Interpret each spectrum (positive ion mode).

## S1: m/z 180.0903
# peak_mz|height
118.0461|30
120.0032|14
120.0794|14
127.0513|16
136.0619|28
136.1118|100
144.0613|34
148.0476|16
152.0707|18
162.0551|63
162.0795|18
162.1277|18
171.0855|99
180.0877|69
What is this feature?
Losses from the precursor: H2O to 162.0795. Fragments with one fitting formula: 152.0707 C8H10NO2+. RT = 0.8 min

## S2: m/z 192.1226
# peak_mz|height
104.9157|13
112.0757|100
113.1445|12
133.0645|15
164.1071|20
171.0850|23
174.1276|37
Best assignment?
Ion formula probably C8H18NO4+. RT = 0.9 min

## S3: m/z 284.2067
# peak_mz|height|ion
89.0597|85|C4H9O2+
107.0699|3|
125.0951|3|
133.0857|65|C6H13O3+
151.0962|8|C6H15O4+
177.1122|11|
195.1223|5|C8H19O5+
238.1069|5|
239.1489|100|C10H23O6+
Annotation?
[M+NH4]+ of C12H26O6; best candidate, uncertain: 3,6,9,12,15-Pentaoxaheptadecan-1-ol, CCOCCOCCOCCOCCOCCO. RT = 0.9 min.
Chance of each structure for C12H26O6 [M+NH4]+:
  3,6,9,12,15-Pentaoxaheptadecan-1-ol, CCOCCOCCOCCOCCOCCO: 0.55
  not listed: 0.45

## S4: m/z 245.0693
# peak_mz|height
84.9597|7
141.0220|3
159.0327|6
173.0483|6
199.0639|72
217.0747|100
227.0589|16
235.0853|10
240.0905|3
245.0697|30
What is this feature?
Reads as metal adduct ion. RT = 0.9 min

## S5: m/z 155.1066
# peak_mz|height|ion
85.0649|12|C5H9O+
93.0699|14|C7H9+
95.0491|31|C6H7O+
95.0855|36|C7H11+
97.0647|73|C6H9O+
99.0440|50|C5H7O2+
109.0648|24|C7H9O+
109.1012|20|C8H13+
111.0803|16|C7H11O+
113.9636|53|
123.0440|14|
131.9742|29|
137.0961|20|C9H13O+
155.1065|100|precursor
What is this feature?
C9H15O2+; most likely C9H14O2 as [M+H]+. No structure assigned. RT = 1.0 min

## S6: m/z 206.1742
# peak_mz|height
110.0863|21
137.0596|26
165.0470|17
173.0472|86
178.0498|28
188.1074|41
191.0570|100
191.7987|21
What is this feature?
Ion formula probably C10H24NO3+. RT = 1.0 min

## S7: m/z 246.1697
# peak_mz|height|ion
86.0602|5|C4H8NO+
99.0439|22|C5H7O2+
115.0754|14|C6H11O2+
127.0753|8|C7H11O2+
128.0706|6|C6H10NO2+
170.0808|6|
187.0963|100|C9H15O4+
200.0667|9|
218.0786|9|
228.1228|4|
246.1700|25|precursor
Best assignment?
C12H24NO4+; most likely C12H24NO4 as [M]+. No structure assigned. Class: Organonitrogen compounds. RT = 1.0 min

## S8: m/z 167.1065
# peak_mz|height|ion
81.0699|30|C6H9+
84.9598|36|
91.0542|23|C7H7+
93.0698|30|C7H9+
107.0855|70|C8H11+
109.0647|87|C7H9O+
121.0647|38|C8H9O+
121.1010|29|C9H13+
125.0597|42|C7H9O2+
125.0960|48|C8H13O+
149.0597|100|
149.0961|49|C10H13O+
150.0911|28|
167.1064|81|precursor
Annotation?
The ion is C10H15O2+. RT = 1.0 min

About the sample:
Species named by the depositors: Homo sapiens
Instrument: Q Exactive
Study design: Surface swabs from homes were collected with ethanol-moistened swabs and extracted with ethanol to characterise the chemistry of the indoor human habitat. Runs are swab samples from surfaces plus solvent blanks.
Setting: house
Extract: ethanol
Material: surface swab
Data set: Homechem LCMS data
Repository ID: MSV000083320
